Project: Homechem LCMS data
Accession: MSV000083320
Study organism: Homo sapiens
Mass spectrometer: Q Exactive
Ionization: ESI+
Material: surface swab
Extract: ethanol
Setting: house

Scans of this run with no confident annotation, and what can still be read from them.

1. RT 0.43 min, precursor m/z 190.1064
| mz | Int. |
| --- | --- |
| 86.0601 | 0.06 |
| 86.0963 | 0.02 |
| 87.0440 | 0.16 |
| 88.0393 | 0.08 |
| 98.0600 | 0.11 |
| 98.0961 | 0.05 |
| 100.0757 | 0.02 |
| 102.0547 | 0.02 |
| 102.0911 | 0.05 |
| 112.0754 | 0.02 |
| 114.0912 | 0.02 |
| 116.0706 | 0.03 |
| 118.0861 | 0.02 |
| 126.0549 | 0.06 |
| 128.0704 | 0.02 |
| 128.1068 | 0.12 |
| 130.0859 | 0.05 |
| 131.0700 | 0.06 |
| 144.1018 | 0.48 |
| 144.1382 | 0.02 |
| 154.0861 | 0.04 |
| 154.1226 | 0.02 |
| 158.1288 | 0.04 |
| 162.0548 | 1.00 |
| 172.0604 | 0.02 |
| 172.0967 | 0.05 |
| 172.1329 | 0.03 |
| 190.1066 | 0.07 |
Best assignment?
The ion is C8H16NO4+.

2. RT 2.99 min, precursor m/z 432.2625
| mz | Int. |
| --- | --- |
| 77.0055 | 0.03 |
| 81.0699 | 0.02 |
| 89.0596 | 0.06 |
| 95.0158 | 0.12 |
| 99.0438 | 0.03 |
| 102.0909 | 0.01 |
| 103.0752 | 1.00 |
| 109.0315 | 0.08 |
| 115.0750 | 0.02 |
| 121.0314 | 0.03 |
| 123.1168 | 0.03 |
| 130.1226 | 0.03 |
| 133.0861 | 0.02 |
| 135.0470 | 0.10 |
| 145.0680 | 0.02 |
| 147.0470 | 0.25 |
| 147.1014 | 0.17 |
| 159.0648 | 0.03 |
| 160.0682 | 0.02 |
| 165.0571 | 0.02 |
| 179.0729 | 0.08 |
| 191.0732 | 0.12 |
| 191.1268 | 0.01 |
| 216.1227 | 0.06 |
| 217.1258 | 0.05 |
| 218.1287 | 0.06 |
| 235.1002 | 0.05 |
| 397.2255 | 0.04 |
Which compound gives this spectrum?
Fragments with one fitting formula: 147.1014 C7H15O3+, 103.0752 C5H11O2+, 89.0596 C4H9O2+. No confident formula. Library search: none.

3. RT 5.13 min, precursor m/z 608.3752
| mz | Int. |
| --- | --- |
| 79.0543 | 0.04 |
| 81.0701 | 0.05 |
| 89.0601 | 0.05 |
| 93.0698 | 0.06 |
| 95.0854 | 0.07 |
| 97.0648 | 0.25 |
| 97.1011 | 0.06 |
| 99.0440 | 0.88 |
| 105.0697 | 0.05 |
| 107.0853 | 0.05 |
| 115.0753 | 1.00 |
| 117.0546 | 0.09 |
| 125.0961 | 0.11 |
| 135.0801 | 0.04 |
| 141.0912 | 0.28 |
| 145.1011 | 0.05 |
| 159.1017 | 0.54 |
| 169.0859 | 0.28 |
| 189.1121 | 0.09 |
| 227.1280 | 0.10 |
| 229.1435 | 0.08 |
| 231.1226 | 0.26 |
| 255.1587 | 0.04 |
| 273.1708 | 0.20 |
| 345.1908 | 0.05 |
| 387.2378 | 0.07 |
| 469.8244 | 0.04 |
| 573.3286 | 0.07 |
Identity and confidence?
Fragments with one fitting formula: 159.1017 C8H15O3+, 145.1011 C11H13+, 141.0912 C8H13O2+, 125.0961 C8H13O+, 117.0546 C5H9O3+, 115.0753 C6H11O2+, 105.0697 C8H9+, 99.0440 C5H7O2+, 97.1011 C7H13+, 97.0648 C6H9O+, 95.0854 C7H11+, 93.0698 C7H9+. Tentative formulas, best first: C31H55NNaO9+ (100% of fragment height). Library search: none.

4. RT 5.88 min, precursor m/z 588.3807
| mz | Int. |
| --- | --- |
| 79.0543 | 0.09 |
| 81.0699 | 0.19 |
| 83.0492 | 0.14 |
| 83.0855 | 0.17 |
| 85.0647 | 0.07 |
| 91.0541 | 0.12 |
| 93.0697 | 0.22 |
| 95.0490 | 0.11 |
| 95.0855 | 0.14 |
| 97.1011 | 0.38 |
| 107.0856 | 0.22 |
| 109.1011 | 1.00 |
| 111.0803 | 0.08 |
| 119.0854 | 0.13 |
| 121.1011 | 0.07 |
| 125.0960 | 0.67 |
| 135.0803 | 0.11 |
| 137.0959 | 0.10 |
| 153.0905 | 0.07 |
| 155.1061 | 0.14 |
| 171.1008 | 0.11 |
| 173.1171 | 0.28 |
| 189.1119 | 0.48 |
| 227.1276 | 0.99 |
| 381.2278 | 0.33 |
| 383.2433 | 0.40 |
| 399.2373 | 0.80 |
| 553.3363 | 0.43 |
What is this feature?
Fragments with one fitting formula: 173.1171 C9H17O3+, 137.0959 C9H13O+, 135.0803 C9H11O+, 125.0960 C8H13O+, 121.1011 C9H13+, 119.0854 C9H11+, 111.0803 C7H11O+, 109.1011 C8H13+, 107.0856 C8H11+, 97.1011 C7H13+, 95.0855 C7H11+, 95.0490 C6H7O+, 93.0697 C7H9+, 91.0541 C7H7+, 85.0647 C5H9O+, 83.0855 C6H11+, 83.0492 C5H7O+, 81.0699 C6H9+, 79.0543 C6H7+. No confident formula. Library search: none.

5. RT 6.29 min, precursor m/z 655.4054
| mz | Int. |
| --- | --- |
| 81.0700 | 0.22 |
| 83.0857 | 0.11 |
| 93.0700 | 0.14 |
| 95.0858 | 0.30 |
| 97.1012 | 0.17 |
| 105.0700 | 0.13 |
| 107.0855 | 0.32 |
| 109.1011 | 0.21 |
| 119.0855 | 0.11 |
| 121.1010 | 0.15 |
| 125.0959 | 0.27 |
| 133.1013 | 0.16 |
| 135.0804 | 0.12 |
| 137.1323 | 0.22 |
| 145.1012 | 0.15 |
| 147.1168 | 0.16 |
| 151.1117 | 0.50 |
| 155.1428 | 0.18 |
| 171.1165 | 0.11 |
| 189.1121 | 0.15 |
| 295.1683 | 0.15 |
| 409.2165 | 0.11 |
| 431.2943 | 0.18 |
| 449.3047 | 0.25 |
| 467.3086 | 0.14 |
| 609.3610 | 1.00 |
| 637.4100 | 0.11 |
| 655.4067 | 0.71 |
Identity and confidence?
Fragments with one fitting formula: 171.1165 C13H15+, 155.1428 C10H19O+, 151.1117 C10H15O+, 147.1168 C11H15+, 145.1012 C11H13+, 137.1323 C10H17+, 135.0804 C9H11O+, 133.1013 C10H13+, 125.0959 C8H13O+, 121.1010 C9H13+, 119.0855 C9H11+, 109.1011 C8H13+, 107.0855 C8H11+, 105.0700 C8H9+, 97.1012 C7H13+, 95.0858 C7H11+, 93.0700 C7H9+, 83.0857 C6H11+, 81.0700 C6H9+. No confident formula. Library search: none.

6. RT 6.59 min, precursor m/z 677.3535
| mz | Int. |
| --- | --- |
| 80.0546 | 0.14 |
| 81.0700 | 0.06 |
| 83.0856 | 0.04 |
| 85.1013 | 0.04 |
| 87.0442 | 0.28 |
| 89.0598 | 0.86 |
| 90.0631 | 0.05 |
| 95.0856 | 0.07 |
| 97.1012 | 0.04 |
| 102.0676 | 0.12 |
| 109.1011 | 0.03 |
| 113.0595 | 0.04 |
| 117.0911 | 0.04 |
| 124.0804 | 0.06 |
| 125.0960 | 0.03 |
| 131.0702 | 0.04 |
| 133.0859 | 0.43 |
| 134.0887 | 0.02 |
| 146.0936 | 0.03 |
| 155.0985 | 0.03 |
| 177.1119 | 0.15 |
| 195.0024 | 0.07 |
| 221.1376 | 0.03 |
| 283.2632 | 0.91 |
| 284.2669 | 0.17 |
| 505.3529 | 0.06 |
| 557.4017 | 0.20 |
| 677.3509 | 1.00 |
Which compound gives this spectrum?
Fragments with one fitting formula: 133.0859 C6H13O3+, 95.0856 C7H11+, 89.0598 C4H9O2+, 87.0442 C4H7O2+, 81.0700 C6H9+. Tentative formulas, best first: C36H53O12+ (74% of fragment height). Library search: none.

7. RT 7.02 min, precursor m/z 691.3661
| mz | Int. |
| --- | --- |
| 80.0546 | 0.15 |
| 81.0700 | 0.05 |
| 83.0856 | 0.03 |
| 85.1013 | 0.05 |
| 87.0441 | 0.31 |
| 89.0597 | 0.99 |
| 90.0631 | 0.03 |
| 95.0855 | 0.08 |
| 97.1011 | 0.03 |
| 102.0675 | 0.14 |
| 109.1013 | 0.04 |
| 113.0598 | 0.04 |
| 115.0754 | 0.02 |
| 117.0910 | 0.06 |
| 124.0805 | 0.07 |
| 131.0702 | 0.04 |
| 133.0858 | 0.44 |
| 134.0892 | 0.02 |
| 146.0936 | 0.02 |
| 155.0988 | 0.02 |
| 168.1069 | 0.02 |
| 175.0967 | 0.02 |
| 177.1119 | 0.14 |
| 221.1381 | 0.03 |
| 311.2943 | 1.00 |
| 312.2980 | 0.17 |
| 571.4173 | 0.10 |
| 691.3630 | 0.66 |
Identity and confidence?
Fragments with one fitting formula: 133.0858 C6H13O3+, 117.0910 C6H13O2+, 95.0855 C7H11+, 89.0597 C4H9O2+, 87.0441 C4H7O2+. Tentative formulas, best first: C30H60O15P+ (79% of fragment height); C35H56NaO12+ (79% of fragment height). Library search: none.

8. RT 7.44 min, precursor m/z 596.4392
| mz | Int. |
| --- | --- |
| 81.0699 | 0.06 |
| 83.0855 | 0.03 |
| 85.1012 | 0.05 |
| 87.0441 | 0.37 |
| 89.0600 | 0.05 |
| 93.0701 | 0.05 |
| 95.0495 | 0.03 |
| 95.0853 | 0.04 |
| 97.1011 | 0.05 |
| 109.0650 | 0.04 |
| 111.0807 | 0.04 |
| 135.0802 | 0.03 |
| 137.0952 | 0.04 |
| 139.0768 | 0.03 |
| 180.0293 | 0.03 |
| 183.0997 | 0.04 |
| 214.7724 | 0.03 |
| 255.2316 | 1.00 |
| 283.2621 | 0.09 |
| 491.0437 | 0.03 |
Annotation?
Best ion formula, uncertain: C30H62NO10+.
Annotated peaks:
  283.2621 = C18H35O2+
  255.2316 = C16H31O2+
  111.0807 = C7H11O+
  97.1011 = C7H13+
  95.0853 = C7H11+
  93.0701 = C7H9+
  89.0600 = C4H9O2+
  87.0441 = C4H7O2+
  85.1012 = C6H13+
  81.0699 = C6H9+

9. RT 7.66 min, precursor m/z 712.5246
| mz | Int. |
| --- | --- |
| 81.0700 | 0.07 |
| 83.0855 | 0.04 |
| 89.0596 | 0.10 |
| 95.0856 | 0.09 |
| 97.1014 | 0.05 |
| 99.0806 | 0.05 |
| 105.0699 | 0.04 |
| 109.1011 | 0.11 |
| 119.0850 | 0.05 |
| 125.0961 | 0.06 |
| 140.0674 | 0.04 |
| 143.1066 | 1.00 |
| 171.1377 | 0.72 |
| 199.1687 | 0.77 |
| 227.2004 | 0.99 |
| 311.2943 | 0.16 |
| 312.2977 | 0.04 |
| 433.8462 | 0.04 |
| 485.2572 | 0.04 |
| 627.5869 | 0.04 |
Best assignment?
Tentatively CCCCCCCCCC(=O)OCCOCCOCCOCCOCCOCCOCCOCCOCCOC(=O)CCCCCCC (C36H70O12, [M+NH4]+).
Annotated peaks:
  485.2572 = C21H41O12+
  311.2943 = C20H39O2+
  227.2004 = C14H27O2+
  199.1687 = C12H23O2+
  171.1377 = C10H19O2+
  143.1066 = C8H15O2+
  125.0961 = C8H13O+
  119.0850 = C9H11+
  109.1011 = C8H13+
  105.0699 = C8H9+
  99.0806 = C6H11O+
  97.1014 = C7H13+
  95.0856 = C7H11+
  89.0596 = C4H9O2+
  83.0855 = C6H11+
  81.0700 = C6H9+
Chance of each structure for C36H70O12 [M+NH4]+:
  CCCCCCCCCC(=O)OCCOCCOCCOCCOCCOCCOCCOCCOCCOC(=O)CCCCCCC 63%
  CCCCCCCCCC(=O)OCCOCCOCCOCCOCCOCCOCCOCCOCCOC(=O)C(CC)CCCC 14%
  CCCCCCCCCCCC(=O)OCCOCCOCCOCCOCCOCCOCCOCCOCCOC(=O)CCCCC 3%
  none of these 20%

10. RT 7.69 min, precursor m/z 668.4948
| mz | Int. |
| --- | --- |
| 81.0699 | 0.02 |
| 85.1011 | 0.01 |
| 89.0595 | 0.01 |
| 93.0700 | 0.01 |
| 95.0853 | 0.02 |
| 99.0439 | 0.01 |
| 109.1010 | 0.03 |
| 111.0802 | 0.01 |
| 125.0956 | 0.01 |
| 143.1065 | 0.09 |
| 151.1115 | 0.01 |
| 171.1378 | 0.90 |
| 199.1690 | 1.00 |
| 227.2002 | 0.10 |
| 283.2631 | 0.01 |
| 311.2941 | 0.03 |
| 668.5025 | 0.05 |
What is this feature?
Tentatively CCCCCCCCCC(=O)OCCOCCOCCOCCOCCOCCOCCOCCOC(=O)CCCCCCC (C34H66O11, [M+NH4]+).
Annotated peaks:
  227.2002 = C14H27O2+
  199.1690 = C12H23O2+
  171.1378 = C10H19O2+
  143.1065 = C8H15O2+
Chance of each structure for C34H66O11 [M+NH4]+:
  CCCCCCCCCC(=O)OCCOCCOCCOCCOCCOCCOCCOCCOC(=O)CCCCCCC 51%
  CCCCCCCCCC(=O)OCCOCCOCCOCCOCCOCCOCCOCCOC(=O)C(CC)CCCC 18%
  none of these 31%

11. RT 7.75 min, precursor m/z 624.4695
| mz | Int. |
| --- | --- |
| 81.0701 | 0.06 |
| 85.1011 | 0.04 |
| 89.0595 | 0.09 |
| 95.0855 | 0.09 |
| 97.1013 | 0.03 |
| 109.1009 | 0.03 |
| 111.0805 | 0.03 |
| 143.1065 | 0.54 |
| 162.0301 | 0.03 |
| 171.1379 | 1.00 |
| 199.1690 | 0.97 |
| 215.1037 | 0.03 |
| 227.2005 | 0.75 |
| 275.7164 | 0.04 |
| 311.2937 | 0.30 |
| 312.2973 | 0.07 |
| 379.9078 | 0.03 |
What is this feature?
Tentatively CCCCCCCCCC(=O)OCCOCCOCCOCCOCCOCCOCCOC(=O)CCCCCCC (C32H62O10, [M+NH4]+). Likely class: Fatty Acyls.
Annotated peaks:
  311.2937 = C20H39O2+
  227.2005 = C14H27O2+
  199.1690 = C12H23O2+
  171.1379 = C10H19O2+
  143.1065 = C8H15O2+
  95.0855 = C7H11+
  89.0595 = C4H9O2+
  81.0701 = C6H9+
Chance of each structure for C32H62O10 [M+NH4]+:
  CCCCCCCCCC(=O)OCCOCCOCCOCCOCCOCCOCCOC(=O)CCCCCCC 51%
  CCCCCCCCCC(=O)OCCOCCOCCOCCOCCOCCOCCOC(=O)C(CC)CCCC 15%
  none of these 34%

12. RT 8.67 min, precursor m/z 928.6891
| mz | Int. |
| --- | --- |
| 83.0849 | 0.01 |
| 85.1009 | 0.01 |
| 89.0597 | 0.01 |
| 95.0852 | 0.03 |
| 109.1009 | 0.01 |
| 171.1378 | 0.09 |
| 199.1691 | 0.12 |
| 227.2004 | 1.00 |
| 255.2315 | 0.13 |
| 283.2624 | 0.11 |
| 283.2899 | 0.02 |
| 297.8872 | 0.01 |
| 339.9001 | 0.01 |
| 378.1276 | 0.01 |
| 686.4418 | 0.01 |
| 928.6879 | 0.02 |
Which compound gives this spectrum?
Tentatively CCCCCCCCCCCC(=O)OCCOCCOCCOCCOCCOCCOCCOCCOCCOCCOCCOCCOC(=O)CCCCCCCCCCC or a related isomer (C48H94O15, [M+NH4]+). Likely class: Glycerolipids.
Annotated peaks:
  928.6879 = C48H98NO15+ precursor
  283.2624 = C18H35O2+
  255.2315 = C16H31O2+
  227.2004 = C14H27O2+
  199.1691 = C12H23O2+
  171.1378 = C10H19O2+
Chance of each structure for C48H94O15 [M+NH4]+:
  CCCCCCCCCCCC(=O)OCCOCCOCCOCCOCCOCCOCCOCCOCCOCCOCCOCCOC(=O)CCCCCCCCCCC 53%
  CCCCCCCCCCCCCC(=O)OCCOCCOCCOCCOCCOCCOCCOCCOCCOCCOCCOCCOC(=O)CCCCCCCCC (in silico) 5%
  none of these 42%

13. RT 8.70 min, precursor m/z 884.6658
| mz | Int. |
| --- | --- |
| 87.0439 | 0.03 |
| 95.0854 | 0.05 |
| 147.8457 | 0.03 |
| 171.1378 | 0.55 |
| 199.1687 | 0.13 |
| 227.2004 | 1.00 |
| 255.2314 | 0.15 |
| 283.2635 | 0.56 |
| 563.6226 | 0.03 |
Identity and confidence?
C46H94NO14+; most likely C46H90O14 as [M+NH4]+. No structure assigned.
Annotated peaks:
  283.2635 = C18H35O2+
  255.2314 = C16H31O2+
  227.2004 = C14H27O2+
  199.1687 = C12H23O2+
  171.1378 = C10H19O2+
  95.0854 = C7H11+
Chance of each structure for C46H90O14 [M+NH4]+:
  CCCCCCCCCCCC(=O)OCCOCCOCCOCCOCCOCCOCCOCCOCCOCCOCCOC(=O)CCCCCCCCCCC 30%
  CCCCCCCCCCCCCC(=O)OCCOCCOCCOCCOCCOCCOCCOCCOCCOCCOCCOC(=O)CCCCCCCCC (in silico) 8%
  none of these 62%

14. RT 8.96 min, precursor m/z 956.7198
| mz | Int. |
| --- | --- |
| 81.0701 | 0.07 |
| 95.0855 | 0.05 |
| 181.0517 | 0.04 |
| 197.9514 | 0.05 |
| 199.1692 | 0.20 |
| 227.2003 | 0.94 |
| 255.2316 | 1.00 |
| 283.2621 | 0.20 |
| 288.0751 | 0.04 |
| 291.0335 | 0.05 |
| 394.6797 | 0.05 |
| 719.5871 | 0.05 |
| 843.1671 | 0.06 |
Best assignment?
C50H102NO15+; most likely C50H98O15 as [M+NH4]+. No structure assigned. Likely class: Glycerolipids.
Annotated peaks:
  291.0335 = C10H11O10+
  283.2621 = C18H35O2+
  255.2316 = C16H31O2+
  227.2003 = C14H27O2+
  199.1692 = C12H23O2+
  197.9514 = C2NO10+
  95.0855 = C7H11+
  81.0701 = C6H9+
Chance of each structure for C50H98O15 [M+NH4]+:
  CCCCCCCCCCCCCC(=O)OCCOCCOCCOCCOCCOCCOCCOCCOCCOCCOCCOCCOC(=O)CCCCCCCCCCC (in silico) 22%
  none of these 78%

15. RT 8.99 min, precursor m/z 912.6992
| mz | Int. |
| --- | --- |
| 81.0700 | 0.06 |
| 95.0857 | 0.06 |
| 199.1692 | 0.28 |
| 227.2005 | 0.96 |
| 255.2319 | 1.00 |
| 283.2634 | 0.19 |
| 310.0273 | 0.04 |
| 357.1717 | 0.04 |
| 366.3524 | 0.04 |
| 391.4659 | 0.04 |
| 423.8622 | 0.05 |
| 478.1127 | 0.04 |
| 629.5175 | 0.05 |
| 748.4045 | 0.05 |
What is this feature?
Fragments with one fitting formula: 95.0857 C7H11+, 81.0700 C6H9+. No confident formula. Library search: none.
